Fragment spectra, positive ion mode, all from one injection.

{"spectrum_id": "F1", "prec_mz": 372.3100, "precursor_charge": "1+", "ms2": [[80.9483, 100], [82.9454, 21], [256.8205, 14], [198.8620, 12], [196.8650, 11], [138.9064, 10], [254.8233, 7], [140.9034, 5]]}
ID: Tentative composition C21H42NO4+. This scan alone may not settle the call. Some main peaks are unassigned, so the spectrum may be mixed. tR 17 s.

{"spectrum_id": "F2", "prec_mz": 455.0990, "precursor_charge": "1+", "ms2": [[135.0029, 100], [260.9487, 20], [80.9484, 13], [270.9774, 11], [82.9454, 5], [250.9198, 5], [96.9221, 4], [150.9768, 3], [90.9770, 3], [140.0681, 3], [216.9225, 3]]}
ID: Likely inorganic or metal-containing ion. tR 19 s.

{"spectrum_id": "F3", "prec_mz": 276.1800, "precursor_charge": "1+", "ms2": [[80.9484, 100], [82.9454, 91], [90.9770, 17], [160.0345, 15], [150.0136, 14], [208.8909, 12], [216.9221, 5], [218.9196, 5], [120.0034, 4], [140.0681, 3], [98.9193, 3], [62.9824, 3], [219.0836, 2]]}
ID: Likely inorganic or metal-containing ion. This scan alone may not settle the call. tR 17 s.

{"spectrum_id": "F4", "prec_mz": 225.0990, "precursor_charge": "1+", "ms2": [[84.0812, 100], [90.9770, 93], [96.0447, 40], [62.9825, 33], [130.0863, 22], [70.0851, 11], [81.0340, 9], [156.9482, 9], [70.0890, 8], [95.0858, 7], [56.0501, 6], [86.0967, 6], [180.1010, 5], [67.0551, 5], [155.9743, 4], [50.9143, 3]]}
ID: Likely inorganic or metal-containing ion. This scan alone may not settle the call. tR 15 s.

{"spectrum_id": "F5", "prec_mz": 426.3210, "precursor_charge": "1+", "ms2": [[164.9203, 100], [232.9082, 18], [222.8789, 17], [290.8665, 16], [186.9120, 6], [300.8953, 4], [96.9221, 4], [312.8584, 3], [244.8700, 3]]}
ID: Tentative composition C24H44NO5+. Some main peaks are unassigned, so the spectrum may be mixed. tR 15 s.

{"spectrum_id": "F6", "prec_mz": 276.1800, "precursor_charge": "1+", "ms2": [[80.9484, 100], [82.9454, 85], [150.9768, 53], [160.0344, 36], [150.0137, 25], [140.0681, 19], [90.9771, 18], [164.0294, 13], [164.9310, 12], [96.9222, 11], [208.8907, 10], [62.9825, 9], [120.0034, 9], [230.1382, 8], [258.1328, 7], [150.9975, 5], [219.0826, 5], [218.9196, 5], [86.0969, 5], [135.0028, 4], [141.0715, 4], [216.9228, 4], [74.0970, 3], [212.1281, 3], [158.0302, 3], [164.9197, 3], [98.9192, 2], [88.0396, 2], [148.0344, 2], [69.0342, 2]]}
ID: Likely inorganic or metal-containing ion. This scan alone may not settle the call. tR 18 s.

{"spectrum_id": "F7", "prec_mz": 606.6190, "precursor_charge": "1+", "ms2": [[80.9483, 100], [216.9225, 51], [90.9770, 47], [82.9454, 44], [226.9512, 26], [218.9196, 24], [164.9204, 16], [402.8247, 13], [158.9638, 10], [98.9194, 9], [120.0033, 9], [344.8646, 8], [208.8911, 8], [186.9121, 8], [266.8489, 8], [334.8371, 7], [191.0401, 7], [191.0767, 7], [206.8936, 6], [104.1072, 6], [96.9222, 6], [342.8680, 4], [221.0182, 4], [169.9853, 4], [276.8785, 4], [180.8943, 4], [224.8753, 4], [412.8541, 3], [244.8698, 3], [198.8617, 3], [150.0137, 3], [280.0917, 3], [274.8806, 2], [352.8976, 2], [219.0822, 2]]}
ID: Likely inorganic or metal-containing ion. tR 16 s.

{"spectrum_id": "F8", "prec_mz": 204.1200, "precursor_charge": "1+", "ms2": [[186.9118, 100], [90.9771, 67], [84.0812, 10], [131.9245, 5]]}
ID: Likely inorganic or metal-containing ion. This scan alone may not settle the call. tR 16 s.

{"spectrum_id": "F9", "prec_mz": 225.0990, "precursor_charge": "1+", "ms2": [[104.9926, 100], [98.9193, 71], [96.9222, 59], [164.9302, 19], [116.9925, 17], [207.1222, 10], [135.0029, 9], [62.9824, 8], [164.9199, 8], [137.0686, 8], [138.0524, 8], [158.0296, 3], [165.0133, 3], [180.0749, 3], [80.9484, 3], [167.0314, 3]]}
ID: Likely inorganic or metal-containing ion. This scan alone may not settle the call. tR 19 s.

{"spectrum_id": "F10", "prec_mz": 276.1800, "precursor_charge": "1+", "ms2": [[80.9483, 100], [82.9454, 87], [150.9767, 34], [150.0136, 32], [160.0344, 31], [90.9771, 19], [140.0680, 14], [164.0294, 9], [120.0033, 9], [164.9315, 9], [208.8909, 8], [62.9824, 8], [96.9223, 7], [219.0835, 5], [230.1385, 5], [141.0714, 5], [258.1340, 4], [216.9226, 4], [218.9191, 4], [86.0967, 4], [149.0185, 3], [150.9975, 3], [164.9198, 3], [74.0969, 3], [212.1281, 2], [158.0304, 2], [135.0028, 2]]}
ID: Likely inorganic or metal-containing ion. This scan alone may not settle the call. tR 20 s.

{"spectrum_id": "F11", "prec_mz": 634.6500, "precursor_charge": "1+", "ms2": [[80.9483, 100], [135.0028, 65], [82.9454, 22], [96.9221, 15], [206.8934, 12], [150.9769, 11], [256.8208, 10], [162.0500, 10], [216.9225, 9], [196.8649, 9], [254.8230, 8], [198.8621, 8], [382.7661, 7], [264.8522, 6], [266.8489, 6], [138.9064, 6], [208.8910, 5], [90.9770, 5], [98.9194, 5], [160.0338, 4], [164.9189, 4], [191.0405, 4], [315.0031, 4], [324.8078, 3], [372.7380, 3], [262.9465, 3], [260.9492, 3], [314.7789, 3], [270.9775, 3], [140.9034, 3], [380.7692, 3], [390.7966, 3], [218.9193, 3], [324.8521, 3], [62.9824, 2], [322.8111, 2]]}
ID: Likely inorganic or metal-containing ion. tR 17 s.

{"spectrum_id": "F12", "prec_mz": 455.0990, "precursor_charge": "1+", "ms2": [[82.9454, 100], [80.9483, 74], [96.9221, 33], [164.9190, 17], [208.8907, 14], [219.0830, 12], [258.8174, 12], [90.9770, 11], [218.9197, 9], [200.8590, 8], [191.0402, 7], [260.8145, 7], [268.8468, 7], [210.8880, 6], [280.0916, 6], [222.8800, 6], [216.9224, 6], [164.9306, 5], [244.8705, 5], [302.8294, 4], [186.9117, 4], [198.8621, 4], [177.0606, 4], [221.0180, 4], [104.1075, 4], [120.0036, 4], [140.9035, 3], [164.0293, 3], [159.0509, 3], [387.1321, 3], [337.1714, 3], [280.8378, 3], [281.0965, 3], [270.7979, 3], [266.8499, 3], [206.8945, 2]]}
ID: Likely inorganic or metal-containing ion. tR 16 s.

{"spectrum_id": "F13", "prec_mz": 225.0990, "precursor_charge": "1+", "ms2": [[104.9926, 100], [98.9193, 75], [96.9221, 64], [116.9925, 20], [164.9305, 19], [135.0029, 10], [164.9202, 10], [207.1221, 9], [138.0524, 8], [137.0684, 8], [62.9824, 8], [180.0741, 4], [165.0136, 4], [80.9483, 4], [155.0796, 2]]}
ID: Likely inorganic or metal-containing ion. This scan alone may not settle the call. tR 18 s.

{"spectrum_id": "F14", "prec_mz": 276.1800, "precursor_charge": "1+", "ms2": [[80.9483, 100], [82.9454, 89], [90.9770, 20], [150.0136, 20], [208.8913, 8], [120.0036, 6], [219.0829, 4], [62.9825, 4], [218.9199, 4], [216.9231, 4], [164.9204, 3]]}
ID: Likely inorganic or metal-containing ion. This scan alone may not settle the call. tR 15 s.

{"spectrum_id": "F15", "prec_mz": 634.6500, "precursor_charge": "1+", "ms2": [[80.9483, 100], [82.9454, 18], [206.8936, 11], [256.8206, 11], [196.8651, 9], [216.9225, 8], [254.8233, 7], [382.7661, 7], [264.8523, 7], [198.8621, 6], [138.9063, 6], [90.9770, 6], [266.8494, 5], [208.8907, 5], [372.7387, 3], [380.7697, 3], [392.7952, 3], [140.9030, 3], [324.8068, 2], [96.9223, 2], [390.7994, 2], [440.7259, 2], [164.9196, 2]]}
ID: Likely inorganic or metal-containing ion. tR 16 s.

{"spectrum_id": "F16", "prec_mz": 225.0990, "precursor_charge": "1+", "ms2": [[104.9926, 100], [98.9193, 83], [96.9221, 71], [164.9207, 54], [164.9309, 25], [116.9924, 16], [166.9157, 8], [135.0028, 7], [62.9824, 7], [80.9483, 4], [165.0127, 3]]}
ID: Likely inorganic or metal-containing ion. This scan alone may not settle the call. tR 16 s.

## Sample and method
Organism: Papio
Mass spectrometer: Q Exactive
Preparation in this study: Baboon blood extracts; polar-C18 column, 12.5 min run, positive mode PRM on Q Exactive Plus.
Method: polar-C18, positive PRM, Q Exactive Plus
Material: blood
Title: Massive UTEP BB Pos PRM 04192019
Accession: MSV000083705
